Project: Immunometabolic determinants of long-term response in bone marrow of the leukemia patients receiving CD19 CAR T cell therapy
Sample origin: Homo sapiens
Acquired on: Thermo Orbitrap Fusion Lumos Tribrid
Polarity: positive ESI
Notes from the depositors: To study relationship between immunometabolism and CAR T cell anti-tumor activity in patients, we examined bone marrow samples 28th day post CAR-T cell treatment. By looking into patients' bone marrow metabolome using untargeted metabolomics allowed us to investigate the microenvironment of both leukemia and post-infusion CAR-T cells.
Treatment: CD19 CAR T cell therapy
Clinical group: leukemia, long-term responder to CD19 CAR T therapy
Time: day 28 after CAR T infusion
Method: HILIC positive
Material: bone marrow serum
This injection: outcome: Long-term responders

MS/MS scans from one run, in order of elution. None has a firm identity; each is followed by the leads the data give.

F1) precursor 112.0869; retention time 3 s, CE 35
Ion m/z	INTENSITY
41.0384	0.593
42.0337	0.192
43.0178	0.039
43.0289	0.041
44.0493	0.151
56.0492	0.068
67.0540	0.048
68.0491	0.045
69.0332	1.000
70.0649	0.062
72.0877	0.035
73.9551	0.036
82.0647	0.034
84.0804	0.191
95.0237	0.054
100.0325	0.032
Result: Composition C5H10N3+; not identified further. The spectrum may be mixed.

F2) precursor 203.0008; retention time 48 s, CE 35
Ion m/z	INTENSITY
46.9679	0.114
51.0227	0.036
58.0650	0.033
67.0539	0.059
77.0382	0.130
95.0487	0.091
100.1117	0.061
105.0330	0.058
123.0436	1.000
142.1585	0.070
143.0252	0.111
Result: Formula candidates: C7H7O5S+ 0.94. Assuming C7H7O5S+: fragment formulas: 123.0436 C7H7O2+, 105.0330 C7H5O+, 95.0487 C6H7O+, 77.0382 C6H5+, 67.0539 C5H7+. Losses from the precursor: SO3 to 123.0436.

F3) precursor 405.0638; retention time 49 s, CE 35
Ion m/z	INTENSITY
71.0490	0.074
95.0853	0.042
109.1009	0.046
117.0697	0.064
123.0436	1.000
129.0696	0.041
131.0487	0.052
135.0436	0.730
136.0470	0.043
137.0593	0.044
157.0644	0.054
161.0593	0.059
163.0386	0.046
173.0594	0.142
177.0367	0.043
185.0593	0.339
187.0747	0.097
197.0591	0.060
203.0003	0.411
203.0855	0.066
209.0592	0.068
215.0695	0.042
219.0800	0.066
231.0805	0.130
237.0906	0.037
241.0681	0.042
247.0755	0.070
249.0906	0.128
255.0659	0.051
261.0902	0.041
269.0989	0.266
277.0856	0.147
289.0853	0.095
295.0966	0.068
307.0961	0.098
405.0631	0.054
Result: Formula candidates: C19H17O8S+ 0.52. Top candidate: [M+H]+ of C19H16O8S. Assuming C19H17O8S+: assigned ions: 307.0961 C19H15O4+, 277.0856 C18H13O3+, 261.0902 C18H13O2+, 249.0906 C17H13O2+, 241.0681 C15H13OS+, 231.0805 C17H11O+, 219.0800 C16H11O+, 215.0695 C13H11O3+, 209.0592 C14H9O2+, 203.0855 C16H11+, 203.0003 C7H7O5S+, 197.0591 C13H9O2+, 187.0747 C12H11O2+, 185.0593 C12H9O2+, 177.0367 C10H9OS+, 173.0594 C11H9O2+, 163.0386 C9H7O3+, 161.0593 C10H9O2+, 157.0644 C11H9O+, 137.0593 C8H9O2+, 135.0436 C8H7O2+, 131.0487 C9H7O+, 129.0696 C10H9+, 123.0436 C7H7O2+, 117.0697 C9H9+, 95.0853 C7H11+, 71.0490 C4H7O+.

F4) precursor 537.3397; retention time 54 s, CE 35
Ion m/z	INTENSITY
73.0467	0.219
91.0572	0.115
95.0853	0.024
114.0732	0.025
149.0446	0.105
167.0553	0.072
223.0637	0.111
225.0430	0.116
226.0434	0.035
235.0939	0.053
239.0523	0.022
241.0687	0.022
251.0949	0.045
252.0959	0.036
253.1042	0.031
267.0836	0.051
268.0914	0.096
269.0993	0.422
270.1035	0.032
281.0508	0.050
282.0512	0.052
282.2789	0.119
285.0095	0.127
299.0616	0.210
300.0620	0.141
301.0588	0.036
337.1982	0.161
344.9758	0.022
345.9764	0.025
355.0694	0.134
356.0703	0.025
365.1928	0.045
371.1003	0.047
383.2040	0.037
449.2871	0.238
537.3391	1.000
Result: Small ions: 167.0553 C6H7N4O2+, 95.0853 C7H11+.

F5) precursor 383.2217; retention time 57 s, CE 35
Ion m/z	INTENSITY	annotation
55.0540	0.114	C4H7+
57.0696	0.129	C4H9+
59.0489	0.177	C3H7O+
69.0696	0.194	C5H9+
71.0488	0.197	C4H7O+
81.0695	0.375	C6H9+
85.0644	0.239	C5H9O+
91.0539	0.096	C7H7+
93.0695	0.156	C7H9+
95.0852	0.192	C7H11+
99.0437	1.000	C5H7O2+
105.0695	0.175	C8H9+
107.0851	0.277	C8H11+
109.0644	0.106	C7H9O+
109.1008	0.184	C8H13+
119.0851	0.370	C9H11+
127.0749	0.132	C7H11O2+
128.0524	0.815
131.0850	0.185	C10H11+
133.1007	0.174	C10H13+
143.0852	0.148	C11H11+
145.1007	0.245	C11H13+
153.0178	0.230	C7H5O4+
155.0851	0.128	C12H11+
157.1007	0.287	C12H13+
169.1005	0.148	C13H13+
177.0542	0.124	C10H9O3+
181.1007	0.097	C14H13+
183.1161	0.151	C14H15+
191.1064	0.096	C12H15O2+
195.1163	0.199	C15H15+
197.1321	0.173	C15H17+
207.1163	0.105	C16H15+
209.1319	0.294	C16H17+
269.1529	0.095	C18H21O2+
383.2205	0.182	C24H31O4+ (precursor)
Result: Tentative composition C24H31O4+. Estimated probability 0.62.

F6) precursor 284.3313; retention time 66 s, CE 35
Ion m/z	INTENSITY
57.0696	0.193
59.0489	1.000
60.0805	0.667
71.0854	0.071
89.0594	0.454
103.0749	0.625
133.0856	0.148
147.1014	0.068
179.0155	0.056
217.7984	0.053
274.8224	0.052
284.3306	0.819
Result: Tentative composition C19H42N+. Much of the strong signal is not assigned to this ion.

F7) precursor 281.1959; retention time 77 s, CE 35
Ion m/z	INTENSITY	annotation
55.0177	0.048	C3H3O+
55.0540	0.123	C4H7+
57.0333	0.051	C3H5O+
57.0697	0.077	C4H9+
59.0489	1.000	C3H7O+
67.0539	0.049	C5H7+
69.0696	0.124	C5H9+
81.0695	0.141	C6H9+
83.0489	0.040
83.0852	0.084	C6H11+
85.0646	0.045	C5H9O+
87.0438	0.066	C4H7O2+
88.0755	0.076
89.0594	0.305	C4H9O2+
93.0697	0.056	C7H9+
95.0851	0.149	C7H11+
97.1009	0.042	C7H13+
101.0596	0.052	C5H9O2+
103.0749	0.153	C5H11O2+
107.0852	0.066	C8H11+
109.1008	0.037
121.1006	0.034
123.1166	0.034
133.1008	0.030
147.1013	0.053	C7H15O3+
165.0732	0.057
166.0760	0.044
Result: Tentative composition C13H29O6+. Estimated probability 0.89.

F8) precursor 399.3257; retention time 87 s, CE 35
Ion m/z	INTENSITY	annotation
55.0541	0.320	C4H7+
57.0698	0.235	C4H9+
67.0541	0.200	C5H7+
69.0698	0.199	C5H9+
81.0697	0.679	C6H9+
83.0854	0.323	C6H11+
89.0596	0.173
91.0541	0.125	C7H7+
93.0697	0.383	C7H9+
95.0854	1.000	C7H11+
97.1010	0.299	C7H13+
105.0697	0.339	C8H9+
107.0854	0.544	C8H11+
109.1010	0.590	C8H13+
119.0854	0.369	C9H11+
121.1010	0.507	C9H13+
123.1166	0.219	C9H15+
133.1010	0.462	C10H13+
135.1167	0.548	C10H15+
145.1010	0.226	C11H13+
147.1167	0.605	C11H15+
149.1324	0.420	C11H17+
159.1167	0.214	C12H15+
161.1323	0.613	C12H17+
163.1479	0.230	C12H19+
173.1323	0.146	C13H17+
175.1480	0.428	C13H19+
187.1480	0.170	C14H19+
189.1636	0.298	C14H21+
199.0728	0.270
201.1636	0.278	C15H21+
203.1791	0.254	C15H23+
215.1792	0.407	C16H23+
243.2110	0.127
257.2260	0.151	C19H29+
399.3253	0.678	C27H43O2+ (precursor)
Result: Ion C27H43O2+, likely [M+H-2H2O]+ of C27H46O4; structure open. Likely class: Steroids and steroid derivatives. Estimated probability 0.74.
Chance of each structure: 3beta,7beta-Dihydroxy-5beta-cholestan-26-oic acid, CC(CCCC(C)C1CCC2C3C(O)CC4CC(O)CCC4(C)C3CCC12C)C(=O)O as [M+H-2H2O]+ 0.10; 3-hydroxy-5-cholestenoic acid, CC(CCCC(C)C1CCC2C3CC=C4CC(O)CCC4(C)C3CCC12C)C(=O)O as [M+H-H2O]+ 0.10; other 0.80
